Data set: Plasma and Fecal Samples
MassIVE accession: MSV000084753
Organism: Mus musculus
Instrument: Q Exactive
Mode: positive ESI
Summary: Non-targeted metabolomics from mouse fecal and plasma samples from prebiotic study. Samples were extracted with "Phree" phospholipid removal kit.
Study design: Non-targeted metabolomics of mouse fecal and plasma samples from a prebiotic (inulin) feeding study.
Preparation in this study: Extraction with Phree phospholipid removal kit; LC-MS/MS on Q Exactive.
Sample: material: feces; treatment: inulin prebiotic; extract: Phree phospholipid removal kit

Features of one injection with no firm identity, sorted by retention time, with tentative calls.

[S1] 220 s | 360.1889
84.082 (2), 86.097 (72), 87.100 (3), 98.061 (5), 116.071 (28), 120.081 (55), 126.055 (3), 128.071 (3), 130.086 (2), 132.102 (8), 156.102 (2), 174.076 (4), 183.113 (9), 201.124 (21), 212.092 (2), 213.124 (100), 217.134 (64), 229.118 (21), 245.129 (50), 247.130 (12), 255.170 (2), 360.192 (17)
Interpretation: Low-mass fragments fit 132.102 C6H14NO2+, 120.081 C8H10N+, 116.071 C5H10NO2+, 98.061 C5H8NO+, 86.097 C5H12N+. Often a marker: 120.081 (phenylalanine immonium), 86.097 (leucine or isoleucine immonium); isomers are possible.

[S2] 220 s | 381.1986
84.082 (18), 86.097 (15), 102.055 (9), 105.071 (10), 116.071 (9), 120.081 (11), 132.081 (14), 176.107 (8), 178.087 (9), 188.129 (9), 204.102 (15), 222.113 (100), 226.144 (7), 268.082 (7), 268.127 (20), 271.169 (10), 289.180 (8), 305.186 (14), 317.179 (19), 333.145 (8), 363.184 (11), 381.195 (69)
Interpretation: Low-mass fragments fit 132.081 C9H10N+, 120.081 C8H10N+, 116.071 C5H10NO2+, 105.071 C8H9+, 102.055 C4H8NO2+, 86.097 C5H12N+, 84.082 C5H10N+. Often a marker: 86.097 (leucine or isoleucine immonium), 84.082 (lysine or pipecolate immonium); isomers are possible.

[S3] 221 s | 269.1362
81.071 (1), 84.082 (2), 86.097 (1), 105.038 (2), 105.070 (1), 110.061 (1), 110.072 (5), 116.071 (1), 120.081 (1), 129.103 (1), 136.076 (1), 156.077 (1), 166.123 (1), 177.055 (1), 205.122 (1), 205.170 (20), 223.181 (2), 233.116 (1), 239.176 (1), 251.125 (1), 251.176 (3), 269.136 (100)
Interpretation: Tentative composition C12H22NaO5+. Another ion of the same compound would help confirm this.

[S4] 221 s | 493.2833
84.081 (5, C5H10N+), 86.097 (2, C5H12N+), 98.097 (8, C6H12N+), 100.076 (5, C5H10NO+), 112.113 (5, C7H14N+), 119.050 (9, C8H7O+), 120.057 (6, C8H8O+•), 129.139 (3, C7H17N2+), 155.118 (17, C8H15N2O+), 212.176 (4, C11H22N3O+), 214.192 (4, C11H24N3O+), 229.203 (9, C11H25N4O+), 251.071 (13, C16H11O3+), 253.086 (3, C16H13O3+), 265.086 (31, C17H13O3+), 322.144 (5, C20H20NO3+), 348.160 (2, C22H22NO3+), 419.197 (3, C25H27N2O4+ (C3H10N2 lost)), 450.240 (6, C26H32N3O4+ (C2H5N lost)), 464.255 (8, C27H34N3O4+ (CH3N lost)), 476.255 (5, C28H34N3O4+ (NH3 lost)), 493.282 (100, C28H37N4O4+ precursor)
Interpretation: [M+H]+ of C28H36N4O4; a weak lead is O=C1C2c3cc(ccc3OC2c2ccc(O)cc2)C2CC(O)=NCCCN1CCCCNCCCN2 or something close to it. Likely class: 2-arylbenzofuran flavonoids. Confidence 0.52.
Chance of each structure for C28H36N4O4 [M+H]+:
  35% O=C1C2c3cc(ccc3OC2c2ccc(O)cc2)C2CC(O)=NCCCN1CCCCNCCCN2
  12% O=C1CC2NCCCNCCCCN(CCCN1)C(=O)C=Cc1ccc(O)c(c1)Oc1ccc2cc1
  11% O=C1CC2NCCCNCCCCN(CCCN1)C(=O)C1c3c(cccc32)OC1c1ccc(O)cc1
  6% O=C1CC2NCCCCNCCCN(CCCN1)C(=O)C1c3cc2ccc3OC1c1ccc(O)cc1
  36% something else

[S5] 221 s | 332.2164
75.056 (6, C2H7N2O+), 84.081 (11, C5H10N+), 86.061 (10, C4H8NO+), 86.097 (88, C5H12N+), 87.045 (9, C4H7O2+), 88.113 (6, C5H14N+), 101.060 (13, C5H9O2+), 104.071 (12, C4H10NO2+), 104.107 (8, C5H14NO+), 116.071 (11, C5H10NO2+), 120.081 (9, C8H10N+), 128.071 (14, C6H10NO2+), 132.102 (9, C6H14NO2+), 143.118 (34, C7H15N2O+), 146.081 (43, C6H12NO3+), 173.129 (100, C8H17N2O2+), 201.124 (32, C9H17N2O3+), 211.133 (9, C12H19O3+), 219.134 (8, C9H19N2O4+), 272.186 (7, C14H26NO4+ (CH4N2O lost)), 314.108 (7), 314.197 (51)
Interpretation: Ion C15H30N3O5+, likely [M+H]+ of C15H29N3O5; structure open. A better scan would help confirm this. Confidence 0.79.
Chance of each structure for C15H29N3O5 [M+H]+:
  11% Ser-Ile-Ile, CCC(C)C(NC(=O)C(NC(=O)C(N)CO)C(C)CC)C(=O)O
  7% Ser-Ile-Leu, CCC(C)C(NC(=O)C(N)CO)C(=O)NC(CC(C)C)C(=O)O
  3% Ser-Leu-Leu, CC(C)CC(NC(=O)C(CC(C)C)NC(=O)C(N)CO)C(=O)O
  3% Ser-Leu-Ile, CCC(C)C(NC(=O)C(CC(C)C)NC(=O)C(N)CO)C(=O)O
  76% something else

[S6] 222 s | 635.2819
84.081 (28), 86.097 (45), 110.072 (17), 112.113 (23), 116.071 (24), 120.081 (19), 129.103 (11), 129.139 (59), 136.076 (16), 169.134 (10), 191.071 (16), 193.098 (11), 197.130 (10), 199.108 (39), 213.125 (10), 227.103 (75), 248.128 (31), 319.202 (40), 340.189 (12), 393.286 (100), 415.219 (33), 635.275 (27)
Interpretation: Tentative formulas, best first: C31H43N2O12+ (score 0.20, explains 100%). Low-mass fragments fit 169.134 C9H17N2O+, 136.076 C8H10NO+, 129.139 C7H17N2+, 129.103 C6H13N2O+, 120.081 C8H10N+, 116.071 C5H10NO2+, 112.113 C7H14N+, 86.097 C5H12N+, 84.081 C5H10N+. Often a marker: 136.076 (tyrosine immonium), 120.081 (phenylalanine immonium), 86.097 (leucine or isoleucine immonium); isomers are possible.

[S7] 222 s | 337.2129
105.070 (4, C8H9+), 126.128 (2), 144.138 (24, C8H18NO+), 160.112 (26, C11H14N+), 178.088 (2), 178.123 (100, C11H16NO+), 337.213 (27, C18H29N2O4+ precursor)
Interpretation: Ion C18H29N2O4+, likely [M+H]+ of C18H28N2O4; structure open. Confidence 0.82.

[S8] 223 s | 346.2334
84.045 (2), 84.081 (2), 86.097 (54, C5H12N+), 101.072 (10, C4H9N2O+), 116.071 (3), 132.102 (7, C6H14NO2+), 142.123 (12, C8H16NO+), 143.118 (5, C7H15N2O+), 152.107 (2), 160.097 (7, C7H14NO3+), 169.134 (3), 187.144 (100, C9H19N2O2+), 197.129 (3), 215.139 (39, C10H19N2O3+), 233.150 (16, C10H21N2O4+), 245.186 (2), 310.238 (2), 328.216 (2)
Interpretation: [M+H]+ of C16H31N3O5; a weak lead is Thr-Leu-Ile, CCC(C)C(NC(=O)C(CC(C)C)NC(=O)C(N)C(C)O)C(=O)O or something close to it. Confidence 0.52.
Chance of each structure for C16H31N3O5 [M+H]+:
  13% Thr-Ile-Ile, CCC(C)C(NC(=O)C(NC(=O)C(N)C(C)O)C(C)CC)C(=O)O
  7% Thr-Ile-Leu, CCC(C)C(NC(=O)C(N)C(C)O)C(=O)NC(CC(C)C)C(=O)O
  5% Thr-Leu-Ile, CCC(C)C(NC(=O)C(CC(C)C)NC(=O)C(N)C(C)O)C(=O)O
  75% something else

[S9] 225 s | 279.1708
86.097 (100, C5H12N+), 120.081 (15, C8H10N+), 166.086 (15, C9H12NO2+), 279.171 (6, C15H23N2O3+ precursor)
Interpretation: [M+H]+ of C15H22N2O3; probably H-Leu-Phe-OH, CC(C)CC(N)C(=O)NC(Cc1ccccc1)C(=O)O or a near isomer. Likely class: Carboxylic acids and derivatives. Confidence 0.75.
Chance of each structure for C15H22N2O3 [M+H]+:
  28% H-Leu-Phe-OH, CC(C)CC(N)C(=O)NC(Cc1ccccc1)C(=O)O
  6% H-Ile-Phe, CCC(C)C(N)C(=O)NC(Cc1ccccc1)C(=O)O
  66% something else

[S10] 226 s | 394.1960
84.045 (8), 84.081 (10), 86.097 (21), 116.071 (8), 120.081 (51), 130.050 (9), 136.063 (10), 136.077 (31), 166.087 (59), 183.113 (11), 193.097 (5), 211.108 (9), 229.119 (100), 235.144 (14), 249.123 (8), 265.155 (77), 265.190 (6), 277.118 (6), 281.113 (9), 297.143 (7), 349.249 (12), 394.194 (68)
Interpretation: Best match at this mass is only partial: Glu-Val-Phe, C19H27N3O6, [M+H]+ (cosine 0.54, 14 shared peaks). Tentative formulas, best first: C19H28N3O6+ (score 0.24, explains 90%). Neutral losses: C5H7NO3 to 265.155. Low-mass fragments fit 136.077 C8H10NO+, 130.050 C5H8NO3+, 120.081 C8H10N+, 116.071 C5H10NO2+, 86.097 C5H12N+, 84.081 C5H10N+, 84.045 C4H6NO+. Often a marker: 136.077 (tyrosine immonium), 120.081 (phenylalanine immonium), 86.097 (leucine or isoleucine immonium); isomers are possible.

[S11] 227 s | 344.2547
86.097 (100, C5H12N+), 132.102 (3), 185.165 (99, C10H21N2O+), 213.160 (34, C11H21N2O2+), 245.186 (8, C12H25N2O3+ (C5H9NO lost))
Interpretation: [M+H]+ of C17H33N3O4; a weak lead is Val-Leu-Ile, CCC(C)C(NC(=O)C(CC(C)C)NC(=O)C(N)C(C)C)C(=O)O or something close to it. Likely class: Polypeptides. Confidence 0.51.

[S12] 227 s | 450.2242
84.081 (7, C5H10N+), 86.097 (22, C5H12N+), 96.045 (22, C5H6NO+), 98.097 (5, C6H12N+), 116.071 (6, C5H10NO2+), 130.066 (6, C9H8N+), 164.107 (49, C10H14NO+), 166.123 (7, C10H16NO+), 182.118 (9, C10H16NO2+), 188.071 (20, C11H10NO2+), 200.128 (78, C10H18NO3+), 205.098 (10, C11H13N2O2+), 209.129 (14, C11H17N2O2+), 210.092 (9, C14H12NO+), 218.139 (10, C10H20NO4+), 283.108 (22), 318.181 (6, C17H24N3O3+), 378.182 (13, C22H24N3O3+ (H8O4 lost)), 396.192 (100, C22H26N3O4+ (3 H2O lost)), 414.202 (13, C22H28N3O5+ (2 H2O lost)), 432.213 (11, C22H30N3O6+ (H2O lost)), 450.219 (7)
Interpretation: Ion C22H32N3O7+, likely [M+H]+ of C22H31N3O7; structure open. Confidence 0.78.

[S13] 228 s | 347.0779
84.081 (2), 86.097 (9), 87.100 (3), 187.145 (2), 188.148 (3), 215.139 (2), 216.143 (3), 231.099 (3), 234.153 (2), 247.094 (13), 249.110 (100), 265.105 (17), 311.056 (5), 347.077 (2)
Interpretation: Low-mass fragments fit 86.097 C5H12N+.

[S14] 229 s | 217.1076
83.050 (15, C5H7O+), 83.086 (2), 85.065 (3), 89.024 (3), 89.060 (11, C4H9O2+), 101.060 (14, C5H9O2+), 111.044 (65, C6H7O2+), 127.076 (5, C7H11O2+ (C3H6O3 lost)), 129.055 (16, C6H9O3+ (C4H8O2 lost)), 155.070 (100, C8H11O3+ (C2H6O2 lost)), 173.081 (96, C8H13O4+ (C2H4O lost)), 199.097 (11, C10H15O4+ (H2O lost)), 217.107 (79, C10H17O5+ precursor)
Interpretation: Tentatively Lactone G (AA-DEG), O=C1CCCCC(=O)OCCOCCO1 (C10H16O5, [M+H]+). Confidence 0.63.
Chance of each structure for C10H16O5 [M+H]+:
  63% Lactone G (AA-DEG), O=C1CCCCC(=O)OCCOCCO1
  37% something else

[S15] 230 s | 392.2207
86.061 (4), 86.097 (16, C5H12N+), 88.076 (27, C4H10NO+), 98.097 (37, C6H12N+), 113.071 (2), 116.071 (4, C5H10NO2+), 120.081 (12, C8H10N+), 142.123 (5, C8H16NO+), 155.118 (8, C8H15N2O+), 166.086 (7, C9H12NO2+), 171.149 (17, C9H19N2O+), 181.134 (3), 183.113 (3), 199.144 (100, C10H19N2O2+), 227.139 (20, C11H19N2O3+), 392.217 (5, C20H30N3O5+ precursor)
Interpretation: Tentative composition C20H30N3O5+. Confidence 0.62.
